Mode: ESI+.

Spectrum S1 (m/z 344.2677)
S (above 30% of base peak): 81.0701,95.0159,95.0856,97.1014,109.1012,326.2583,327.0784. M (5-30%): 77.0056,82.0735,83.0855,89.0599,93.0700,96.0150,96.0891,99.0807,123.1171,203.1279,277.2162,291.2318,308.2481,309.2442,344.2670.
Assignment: Losses from the precursor: H2O to 326.2583. Low-mass fragments fit 109.1012 C8H13+, 97.1014 C7H13+, 95.0856 C7H11+, 83.0855 C6H11+, 81.0701 C6H9+. Formula: undetermined. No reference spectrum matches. tR 5.8 min.

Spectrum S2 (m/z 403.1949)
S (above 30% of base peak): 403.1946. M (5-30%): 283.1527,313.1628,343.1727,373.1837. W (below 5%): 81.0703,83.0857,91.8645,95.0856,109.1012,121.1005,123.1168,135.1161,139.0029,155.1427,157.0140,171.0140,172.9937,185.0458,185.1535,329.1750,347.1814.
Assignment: Losses from the precursor: CH2O to 373.1837. Best ion formula, uncertain: C17H32NaO9+. A better scan would help confirm this. Estimated probability 0.64. tR 5.8 min.

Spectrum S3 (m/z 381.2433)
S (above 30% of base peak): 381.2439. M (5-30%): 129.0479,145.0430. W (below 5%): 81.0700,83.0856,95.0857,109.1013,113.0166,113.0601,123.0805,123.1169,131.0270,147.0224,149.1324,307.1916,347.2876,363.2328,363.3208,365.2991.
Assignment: Losses from the precursor: H2O to 363.2328. Low-mass fragments fit 123.0805 C8H11O+, 109.1013 C8H13+, 95.0857 C7H11+, 83.0856 C6H11+, 81.0700 C6H9+. Formula: undetermined. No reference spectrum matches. tR 5.8 min.

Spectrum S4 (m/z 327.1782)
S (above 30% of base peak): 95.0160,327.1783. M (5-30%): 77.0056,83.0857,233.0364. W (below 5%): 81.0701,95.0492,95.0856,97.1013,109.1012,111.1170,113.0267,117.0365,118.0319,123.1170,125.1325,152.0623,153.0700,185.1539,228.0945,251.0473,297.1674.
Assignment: Low-mass fragments fit 109.1012 C8H13+, 97.1013 C7H13+, 95.0856 C7H11+, 83.0857 C6H11+, 81.0701 C6H9+. Formula: undetermined. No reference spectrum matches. tR 5.8 min.

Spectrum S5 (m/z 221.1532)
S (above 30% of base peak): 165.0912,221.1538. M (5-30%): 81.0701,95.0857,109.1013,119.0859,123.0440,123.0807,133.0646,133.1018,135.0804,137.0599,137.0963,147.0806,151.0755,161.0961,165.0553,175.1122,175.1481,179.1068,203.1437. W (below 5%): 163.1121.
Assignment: Losses from the precursor: H2O to 203.1437, C2H6O to 175.1122, C4H8 to 165.0912. Tentatively 2,6-Di-tert-butyl-1,4-benzoquinone, CC(C)(C)C1=CC(=O)C=C(C(C)(C)C)C1=O (C14H20O2, [M+H]+). Estimated probability 0.58. tR 5.8 min.
Structure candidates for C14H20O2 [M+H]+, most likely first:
2,6-Di-tert-butyl-1,4-benzoquinone, CC(C)(C)C1=CC(=O)C=C(C(C)(C)C)C1=O (0.58)
CC(C)(C)C1=CC(=O)C(C(C)(C)C)=CC1=O (0.07)
2,2,5,7,8-Pentamethyl-6-chromanol, Cc1c(C)c2c(c(C)c1O)CCC(C)(C)O2 (0.06)
2,6-di(butan-2-yl)cyclohexa-2,5-diene-1,4-dione, CCC(C)C1=CC(=O)C=C(C(C)CC)C1=O (0.04)
other (0.25)

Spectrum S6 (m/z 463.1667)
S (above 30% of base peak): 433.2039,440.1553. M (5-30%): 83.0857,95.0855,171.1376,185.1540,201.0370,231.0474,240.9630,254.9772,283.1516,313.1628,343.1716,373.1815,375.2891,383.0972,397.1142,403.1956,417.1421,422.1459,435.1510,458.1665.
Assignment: Low-mass fragments fit 95.0855 C7H11+, 83.0857 C6H11+. Formula: undetermined. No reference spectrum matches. tR 5.9 min.

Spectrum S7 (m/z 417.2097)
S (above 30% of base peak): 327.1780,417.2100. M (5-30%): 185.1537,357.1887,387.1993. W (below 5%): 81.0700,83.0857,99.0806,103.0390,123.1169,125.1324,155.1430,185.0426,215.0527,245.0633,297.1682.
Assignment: Losses from the precursor: CH2O to 387.1993, C2H4O2 to 357.1887. Likely formula C18H34O9 ([M+Na]+, ion C18H34NaO9+). Another ion of the same compound would help confirm this. Estimated probability 0.80. tR 5.9 min.

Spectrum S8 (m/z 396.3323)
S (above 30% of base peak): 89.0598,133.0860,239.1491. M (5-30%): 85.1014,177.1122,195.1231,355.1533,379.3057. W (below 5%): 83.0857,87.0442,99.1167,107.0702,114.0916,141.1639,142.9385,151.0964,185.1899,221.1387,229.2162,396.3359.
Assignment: Losses from the precursor: NH3 to 379.3057. Tentatively 2-[2-[2-[2-(2-decoxyethoxy)ethoxy]ethoxy]ethoxy]ethanol, CCCCCCCCCCOCCOCCOCCOCCOCCO or a related isomer (C20H42O6, [M+NH4]+). Class: Organooxygen compounds. Estimated probability 0.50. tR 5.9 min.
Structure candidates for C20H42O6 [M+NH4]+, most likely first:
2-[2-[2-[2-(2-decoxyethoxy)ethoxy]ethoxy]ethoxy]ethanol, CCCCCCCCCCOCCOCCOCCOCCOCCO (0.50)
CCCCC(C)CCCCOCCOCCOCCOCCOCCO (0.06)
CCCCCCC(C)CCOCCOCCOCCOCCOCCO (0.05)
CC(C)CCCCCCCOCCOCCOCCOCCOCCO (0.04)
CCCCCC(C)CCCOCCOCCOCCOCCOCCO (0.04)
other (0.31)

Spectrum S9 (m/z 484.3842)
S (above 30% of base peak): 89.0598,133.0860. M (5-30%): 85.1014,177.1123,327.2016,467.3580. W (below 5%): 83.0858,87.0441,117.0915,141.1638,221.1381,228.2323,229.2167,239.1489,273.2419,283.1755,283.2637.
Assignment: Losses from the precursor: NH3 to 467.3580. Tentatively CCCCCCCCCCOCCOCCOCCOCCOCCOCCOCCO or a related isomer (C24H50O8, [M+NH4]+). Estimated probability 0.65. tR 5.9 min.
Structure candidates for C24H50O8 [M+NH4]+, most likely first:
CCCCCCCCCCOCCOCCOCCOCCOCCOCCOCCO (0.65)
other (0.35)

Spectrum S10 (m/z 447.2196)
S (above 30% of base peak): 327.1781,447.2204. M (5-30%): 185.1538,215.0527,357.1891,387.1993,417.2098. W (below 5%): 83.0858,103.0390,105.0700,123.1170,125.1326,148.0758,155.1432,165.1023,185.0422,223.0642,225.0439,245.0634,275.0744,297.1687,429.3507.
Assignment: Losses from the precursor: CH2O to 417.2098, C2H4O2 to 387.1993. Likely formula C19H36O10 ([M+Na]+, ion C19H36NaO10+). Another ion of the same compound would help confirm this. Estimated probability 0.78. tR 5.9 min.

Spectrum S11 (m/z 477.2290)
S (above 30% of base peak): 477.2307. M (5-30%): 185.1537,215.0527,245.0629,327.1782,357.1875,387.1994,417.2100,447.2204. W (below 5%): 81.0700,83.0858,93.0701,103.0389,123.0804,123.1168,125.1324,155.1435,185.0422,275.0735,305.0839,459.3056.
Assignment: Peaks explained: 447.2204 C19H36NaO10+, 417.2100 C18H34NaO9+, 387.1994 C17H32NaO8+, 327.1782 C15H28NaO6+, 245.0629 C8H14NaO7+, 185.1537 C11H21O2+. Best ion formula, uncertain: C20H38NaO11+. Estimated probability 0.66. tR 5.9 min.

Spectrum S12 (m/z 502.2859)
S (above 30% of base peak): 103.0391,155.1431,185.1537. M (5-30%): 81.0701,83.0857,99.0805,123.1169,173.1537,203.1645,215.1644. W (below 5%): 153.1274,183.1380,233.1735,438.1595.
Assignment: Likely formula C21H40O12 ([M+NH4]+, ion C21H44NO12+). Estimated probability 0.89. tR 5.9 min.

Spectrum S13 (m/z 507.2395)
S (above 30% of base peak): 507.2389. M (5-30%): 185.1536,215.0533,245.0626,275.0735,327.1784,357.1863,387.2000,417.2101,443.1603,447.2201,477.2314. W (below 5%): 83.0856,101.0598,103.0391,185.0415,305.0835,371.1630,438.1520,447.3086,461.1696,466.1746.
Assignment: Likely formula C21H40O12 ([M+Na]+, ion C21H40NaO12+). Another ion of the same compound would help confirm this. Estimated probability 0.72. tR 5.9 min.

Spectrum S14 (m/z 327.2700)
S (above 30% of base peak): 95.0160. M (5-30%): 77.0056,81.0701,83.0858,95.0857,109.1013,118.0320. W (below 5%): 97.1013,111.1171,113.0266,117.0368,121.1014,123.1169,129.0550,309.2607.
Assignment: Low-mass fragments fit 109.1013 C8H13+, 95.0857 C7H11+, 83.0858 C6H11+, 81.0701 C6H9+. Formula: undetermined. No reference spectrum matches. tR 6.0 min.

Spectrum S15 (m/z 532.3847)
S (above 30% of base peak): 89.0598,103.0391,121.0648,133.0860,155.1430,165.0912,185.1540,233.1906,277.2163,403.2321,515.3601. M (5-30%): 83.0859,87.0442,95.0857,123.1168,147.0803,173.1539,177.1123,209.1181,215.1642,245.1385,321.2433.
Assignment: Peaks explained: 515.3601 C28H51O8+, 277.2163 C18H29O2+, 185.1540 C11H21O2+, 155.1430 C10H19O+, 121.0648 C8H9O+, 103.0391 C4H7O3+. Best ion formula, uncertain: C28H54NO8+. Estimated probability 0.88. tR 6.0 min.

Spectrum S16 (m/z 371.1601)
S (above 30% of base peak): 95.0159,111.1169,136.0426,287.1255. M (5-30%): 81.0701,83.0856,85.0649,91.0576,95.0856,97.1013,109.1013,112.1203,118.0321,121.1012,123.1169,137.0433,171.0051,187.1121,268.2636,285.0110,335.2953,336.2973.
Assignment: Low-mass fragments fit 111.1169 C8H15+, 109.1013 C8H13+, 95.0856 C7H11+, 83.0856 C6H11+, 81.0701 C6H9+. Formula: undetermined. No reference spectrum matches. tR 6.0 min.

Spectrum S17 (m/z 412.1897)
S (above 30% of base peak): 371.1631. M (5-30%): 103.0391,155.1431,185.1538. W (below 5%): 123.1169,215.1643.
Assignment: Low-mass fragments fit 155.1431 C10H19O+, 103.0391 C4H7O3+. Ranked ion formulas (unconfirmed): C19H30N3O5S+ 0.40. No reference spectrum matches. tR 6.0 min.

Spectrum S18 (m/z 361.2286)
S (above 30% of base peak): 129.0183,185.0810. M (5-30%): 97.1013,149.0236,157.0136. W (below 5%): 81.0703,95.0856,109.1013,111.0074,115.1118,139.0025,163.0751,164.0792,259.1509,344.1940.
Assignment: Low-mass fragments fit 157.0136 C6H5O5+, 129.0183 C5H5O4+, 97.1013 C7H13+. Formula: undetermined. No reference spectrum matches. tR 6.0 min.

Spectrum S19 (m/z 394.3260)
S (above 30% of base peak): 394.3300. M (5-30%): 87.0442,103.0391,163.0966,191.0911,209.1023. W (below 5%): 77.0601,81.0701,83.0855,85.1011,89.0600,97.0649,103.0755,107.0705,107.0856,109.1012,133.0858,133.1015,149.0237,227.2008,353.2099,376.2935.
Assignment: Low-mass fragments fit 163.0966 C7H15O4+, 103.0755 C5H11O2+, 103.0391 C4H7O3+, 89.0600 C4H9O2+, 87.0442 C4H7O2+. Often a marker: 89.0600 (polyethylene glycol unit); isomers are possible. Formula: undetermined. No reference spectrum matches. tR 6.0 min.

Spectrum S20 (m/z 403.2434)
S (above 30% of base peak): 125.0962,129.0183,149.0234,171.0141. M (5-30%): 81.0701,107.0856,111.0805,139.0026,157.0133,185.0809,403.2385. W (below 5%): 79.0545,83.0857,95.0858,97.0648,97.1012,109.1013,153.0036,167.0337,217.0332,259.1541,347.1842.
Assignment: Low-mass fragments fit 157.0133 C6H5O5+, 129.0183 C5H5O4+, 125.0962 C8H13O+, 107.0856 C8H11+, 81.0701 C6H9+. Formula: undetermined. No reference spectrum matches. tR 6.1 min.

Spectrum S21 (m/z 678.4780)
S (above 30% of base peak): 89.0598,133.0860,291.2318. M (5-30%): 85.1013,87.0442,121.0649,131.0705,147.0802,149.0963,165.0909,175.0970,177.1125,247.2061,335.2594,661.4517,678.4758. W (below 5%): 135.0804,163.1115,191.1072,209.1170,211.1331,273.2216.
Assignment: Tentatively CCCCCCCCCc1ccc(OCCOCCOCCOCCOCCOCCOCCOCCOCCOCCO)cc1 or a related isomer (C35H64O11, [M+NH4]+). Estimated probability 0.52. tR 6.1 min.
Structure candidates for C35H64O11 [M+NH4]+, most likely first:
CCCCCCCCCc1ccc(OCCOCCOCCOCCOCCOCCOCCOCCOCCOCCO)cc1 (0.18)
CCCCCCC(C)(C)c1ccc(OCCOCCOCCOCCOCCOCCOCCOCCOCCOCCO)cc1 (0.14)
CC(C)CC(C)CC(C)c1ccc(OCCOCCOCCOCCOCCOCCOCCOCCOCCOCCO)cc1 (0.06)
other (0.62)

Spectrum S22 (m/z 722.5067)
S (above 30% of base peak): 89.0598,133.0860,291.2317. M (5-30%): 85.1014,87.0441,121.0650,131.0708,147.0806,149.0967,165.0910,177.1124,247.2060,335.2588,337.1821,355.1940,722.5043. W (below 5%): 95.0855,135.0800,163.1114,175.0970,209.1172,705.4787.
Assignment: Tentatively CCCCCCCCCc1ccc(OCCOCCOCCOCCOCCOCCOCCOCCOCCOCCOCCO)cc1 or a related isomer (C37H68O12, [M+NH4]+). Estimated probability 0.52. tR 6.1 min.
Structure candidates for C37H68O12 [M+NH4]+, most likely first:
CCCCCCCCCc1ccc(OCCOCCOCCOCCOCCOCCOCCOCCOCCOCCOCCO)cc1 (0.34)
CCCCCCC(C)(C)c1ccc(OCCOCCOCCOCCOCCOCCOCCOCCOCCOCCOCCO)cc1 (0.09)
CCC(C)CCC(CC)c1ccc(OCCOCCOCCOCCOCCOCCOCCOCCOCCOCCOCCO)cc1 (0.04)
other (0.53)

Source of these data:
Instrument: Q Exactive
Study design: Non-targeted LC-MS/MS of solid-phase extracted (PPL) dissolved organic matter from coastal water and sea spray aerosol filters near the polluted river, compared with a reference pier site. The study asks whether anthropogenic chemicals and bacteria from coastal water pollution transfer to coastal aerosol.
Sample metadata: run type: blank
Study: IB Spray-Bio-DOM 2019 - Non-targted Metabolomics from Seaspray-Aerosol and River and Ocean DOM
